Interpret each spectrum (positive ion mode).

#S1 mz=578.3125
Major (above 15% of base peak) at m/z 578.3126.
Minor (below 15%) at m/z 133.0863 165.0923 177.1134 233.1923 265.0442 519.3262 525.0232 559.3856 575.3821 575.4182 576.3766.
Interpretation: Best ion formula, uncertain: C29H49NNaO7S+. This ion alone may not settle the call. Elutes at 7.4 min.

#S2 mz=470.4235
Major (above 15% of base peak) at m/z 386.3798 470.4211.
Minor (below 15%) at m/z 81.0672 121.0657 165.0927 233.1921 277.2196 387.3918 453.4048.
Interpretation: Best ion formula, uncertain: C28H56NO4+. This scan alone may not settle the call. Elutes at 7.5 min.
Assigned peaks: 470.4211 = C28H56NO4+ precursor; 386.3798 = C27H48N+ loss of CH8O4; 233.1921 = C16H25O+; 165.0927 = C10H13O2+; 121.0657 = C8H9O+

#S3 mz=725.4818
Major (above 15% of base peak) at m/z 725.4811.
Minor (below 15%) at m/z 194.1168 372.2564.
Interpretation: Ion C38H70NaO11+, likely [M+Na]+ of C38H70O11; structure open. This ion alone may not settle the call. Elutes at 7.7 min.

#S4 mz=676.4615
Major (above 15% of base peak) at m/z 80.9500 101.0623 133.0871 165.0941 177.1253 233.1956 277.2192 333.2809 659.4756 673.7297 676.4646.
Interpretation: Composition C35H66NO11+; not identified further. This scan alone may not settle the call. Much of the strong signal is not assigned to this ion. Elutes at 7.4 min.

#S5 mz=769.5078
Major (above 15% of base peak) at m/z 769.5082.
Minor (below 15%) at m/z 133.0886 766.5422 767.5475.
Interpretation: Best ion formula, uncertain: C40H74NaO12+. This ion alone may not settle the call. Elutes at 7.7 min.

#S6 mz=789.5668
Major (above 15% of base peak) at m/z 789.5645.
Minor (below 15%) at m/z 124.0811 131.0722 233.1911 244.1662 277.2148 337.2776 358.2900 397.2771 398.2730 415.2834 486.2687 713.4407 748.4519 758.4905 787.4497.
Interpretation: Ion C48H78NaO7+, likely [M+Na]+ of C48H78O7; structure open. This scan alone may not settle the call. Elutes at 8.8 min.
Assigned peaks: 789.5645 = C48H78NaO7+ precursor; 415.2834 = C24H40NaO4+; 358.2900 = C24H38O2+•; 337.2776 = C21H37O3+; 277.2148 = C16H30NaO2+; 233.1911 = C16H25O+; 131.0722 = C6H11O3+
Ranked candidates for C48H78O7 [M+Na]+: CC(CCC(=O)O)C1CCC2C3C(O)CC4CC(OC(=O)CCC(C)C5CCC6C7CCC8CC(O)CCC8(C)C7CC(O)C56C)CCC4(C)C3CCC12C (0.21); CC(CCC(=O)OC1CCC2(C)C(C1)CC(O)C1C2CCC2(C)C(C(C)CCC(=O)O)CCC12)C1CCC2C3C(O)CC4CC(O)CCC4(C)C3CCC12C (0.09); CC(CCC(=O)OC1CC2CC(O)CCC2(C)C2CCC3(C)C(C(C)CCC(=O)O)CCC3C12)C1CCC2C3C(O)CC4CC(O)CCC4(C)C3CCC12C (0.05); CC(CCC(=O)OC(=O)CCC(C)C1CCC2C3C(O)CC4CC(O)CCC4(C)C3CCC12C)C1CCC2C3C(O)CC4CC(O)CCC4(C)C3CCC12C (0.03); CC(CCC(=O)OC1CCC2(C)C(CCC3C2CC(O)C2(C)C(C(C)CCC(=O)O)CCC32)C1)C1CCC2C3CCC4CC(O)CCC4(C)C3CC(O)C12C (0.03); none of these (0.59)

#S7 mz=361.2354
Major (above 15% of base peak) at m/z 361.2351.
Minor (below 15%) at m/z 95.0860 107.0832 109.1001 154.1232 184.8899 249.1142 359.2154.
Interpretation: Best ion formula, uncertain: C20H34NaO4+. Elutes at 8.9 min.

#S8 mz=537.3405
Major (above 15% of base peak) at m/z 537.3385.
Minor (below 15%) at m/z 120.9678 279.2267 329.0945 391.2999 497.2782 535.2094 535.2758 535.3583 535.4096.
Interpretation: Likely siloxane background ion. This scan alone may not settle the call. Elutes at 8.2 min.

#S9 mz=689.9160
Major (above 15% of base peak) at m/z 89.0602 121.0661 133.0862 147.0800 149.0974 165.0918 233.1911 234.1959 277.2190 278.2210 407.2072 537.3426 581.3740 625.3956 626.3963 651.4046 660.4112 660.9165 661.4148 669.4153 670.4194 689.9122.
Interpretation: Small ions: 121.0661 C8H9O+, 89.0602 C4H9O2+. Commonly read as 89.0602 (polyethylene glycol unit), though other structures fit. Formula: undetermined. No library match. Elutes at 8.9 min.

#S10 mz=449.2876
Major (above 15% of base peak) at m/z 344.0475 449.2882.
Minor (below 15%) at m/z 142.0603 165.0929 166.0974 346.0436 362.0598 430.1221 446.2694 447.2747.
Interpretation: Best ion formula, uncertain: C24H42NaO6+. This ion alone may not settle the call. Elutes at 8.1 min.

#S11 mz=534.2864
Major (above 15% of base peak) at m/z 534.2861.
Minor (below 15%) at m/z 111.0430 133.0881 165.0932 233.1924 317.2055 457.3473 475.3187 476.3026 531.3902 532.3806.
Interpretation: Best ion formula, uncertain: C27H45NNaO6S+. This scan alone may not settle the call. Elutes at 7.4 min.

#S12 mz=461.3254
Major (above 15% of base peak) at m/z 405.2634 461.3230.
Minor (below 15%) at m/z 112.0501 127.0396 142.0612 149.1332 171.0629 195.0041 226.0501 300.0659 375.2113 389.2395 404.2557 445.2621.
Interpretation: Mass differences fit C4H8 to 405.2634. Small ions: 149.1332 C11H17+, 142.0612 C5H8N3O2+. Formula: undetermined. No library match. Elutes at 7.6 min.

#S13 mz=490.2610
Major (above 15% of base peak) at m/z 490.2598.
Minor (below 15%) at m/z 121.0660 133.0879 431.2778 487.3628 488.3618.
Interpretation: Best ion formula, uncertain: C25H41NNaO5S+. This ion alone may not settle the call. Elutes at 7.5 min.

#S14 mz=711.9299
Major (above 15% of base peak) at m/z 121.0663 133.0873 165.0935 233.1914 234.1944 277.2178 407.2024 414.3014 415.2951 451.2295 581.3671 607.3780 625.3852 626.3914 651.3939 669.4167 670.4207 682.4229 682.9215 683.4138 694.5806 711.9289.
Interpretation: Small ions: 133.0873 C6H13O3+, 121.0663 C8H9O+. Commonly read as 133.0873 (polyethylene glycol unit), though other structures fit. Formula: undetermined. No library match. Elutes at 8.9 min.

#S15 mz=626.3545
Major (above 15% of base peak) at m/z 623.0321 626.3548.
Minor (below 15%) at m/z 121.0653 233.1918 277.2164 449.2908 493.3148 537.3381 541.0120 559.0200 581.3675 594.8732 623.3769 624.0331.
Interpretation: Best ion formula, uncertain: C32H52NO11+. This scan alone may not settle the call. Elutes at 9.0 min.

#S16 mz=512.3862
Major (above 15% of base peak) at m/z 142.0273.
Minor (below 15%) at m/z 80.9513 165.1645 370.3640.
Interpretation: Ion C29H55NO4P+, likely [M+H]+ of C29H54NO4P; structure open. This scan alone may not settle the call. Elutes at 8.2 min.
Assigned peaks: 165.1645 = C12H21+; 142.0273 = C2H9NO4P+
Ranked candidates for C29H54NO4P [M+H]+: CC(C)CCCC(C)C1CCC2C3CCC4CC(OP(=O)(O)OCCN)CCC4(C)C3CCC12C (in silico) (0.10); none of these (0.90)

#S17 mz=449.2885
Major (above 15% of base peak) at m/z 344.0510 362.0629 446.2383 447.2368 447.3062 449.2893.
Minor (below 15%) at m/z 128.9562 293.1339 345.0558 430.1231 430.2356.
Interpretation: Composition C24H42NaO6+; not identified further. This ion alone may not settle the call. Much of the strong signal is not assigned to this ion. Elutes at 7.5 min.

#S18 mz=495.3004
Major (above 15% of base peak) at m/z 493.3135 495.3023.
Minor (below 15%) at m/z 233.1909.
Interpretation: Best ion formula, uncertain: C33H39N2O2+. This scan alone may not settle the call. Much of the strong signal is not assigned to this ion. Elutes at 9.0 min.

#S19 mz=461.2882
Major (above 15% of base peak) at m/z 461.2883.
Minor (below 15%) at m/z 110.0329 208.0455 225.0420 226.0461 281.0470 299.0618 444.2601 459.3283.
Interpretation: Likely siloxane background ion. This scan alone may not settle the call. Elutes at 7.6 min.

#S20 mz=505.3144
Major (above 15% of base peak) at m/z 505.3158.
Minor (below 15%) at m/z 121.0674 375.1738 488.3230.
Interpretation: Best ion formula, uncertain: C27H46NaO7+. This ion alone may not settle the call. Elutes at 7.6 min.

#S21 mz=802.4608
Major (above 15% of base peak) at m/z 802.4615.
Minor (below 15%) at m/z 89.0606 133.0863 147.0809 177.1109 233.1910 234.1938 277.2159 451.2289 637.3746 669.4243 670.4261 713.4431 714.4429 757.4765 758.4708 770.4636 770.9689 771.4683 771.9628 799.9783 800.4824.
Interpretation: Mass differences fit CO2 to 758.4708. Small ions: 89.0606 C4H9O2+. Commonly read as 89.0606 (polyethylene glycol unit), though other structures fit. Formula: undetermined. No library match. Elutes at 8.8 min.

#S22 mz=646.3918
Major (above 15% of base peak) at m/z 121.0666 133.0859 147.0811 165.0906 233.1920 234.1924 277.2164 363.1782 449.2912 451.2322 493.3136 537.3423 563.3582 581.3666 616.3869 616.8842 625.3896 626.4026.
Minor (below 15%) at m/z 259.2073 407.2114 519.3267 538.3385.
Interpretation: Mass differences fit CH2O to 616.3869. Small ions: 121.0666 C8H9O+. Formula: undetermined. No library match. Elutes at 9.0 min.

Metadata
Source: Homo sapiens
MS platform: maXis
Preparation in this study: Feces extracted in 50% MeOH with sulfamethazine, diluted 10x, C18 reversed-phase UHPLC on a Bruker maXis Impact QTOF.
Sample: treatment: with buffer; material: feces; method: C18 RP-UHPLC, Bruker maXis Impact; extract: 50% methanol; clinical group: HIV infection with opioid and methamphetamine addiction
Study: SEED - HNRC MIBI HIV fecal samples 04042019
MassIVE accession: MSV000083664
